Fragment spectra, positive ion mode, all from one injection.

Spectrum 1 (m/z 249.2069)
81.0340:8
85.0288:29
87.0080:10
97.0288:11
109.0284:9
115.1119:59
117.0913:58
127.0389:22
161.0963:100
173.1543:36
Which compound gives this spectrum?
Likely formula C13H28O4 ([M+H]+, ion C13H29O4+). Class: Organooxygen compounds. A better scan would help confirm this. Estimated probability 0.90. It comes off at 235 s.

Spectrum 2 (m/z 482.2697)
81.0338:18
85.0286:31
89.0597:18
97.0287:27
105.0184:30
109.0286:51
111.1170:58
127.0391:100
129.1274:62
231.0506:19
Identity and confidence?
By mass alone: 129.1274 C8H17O+, 127.0391 C6H7O3+, 111.1170 C8H15+, 109.0286 C6H5O2+, 85.0286 C4H5O2+. No confident formula. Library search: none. It comes off at 236 s.

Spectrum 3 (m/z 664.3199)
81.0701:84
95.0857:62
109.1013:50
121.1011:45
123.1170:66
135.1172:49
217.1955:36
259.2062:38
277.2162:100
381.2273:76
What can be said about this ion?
By mass alone: 135.1172 C10H15+, 123.1170 C9H15+, 109.1013 C8H13+, 95.0857 C7H11+, 81.0701 C6H9+. Ranked ion formulas (unconfirmed): C30H50NO15+ (score 0.35, explains 100%). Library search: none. It comes off at 237 s.

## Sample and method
Sample origin: Cucumis melo
Acquired on: Q Exactive
Sample: treatment: Pseudomonas 1606 and 3610 together; material: leaf 3
Dataset: bacterized plants
Keywords: Bacterized plants
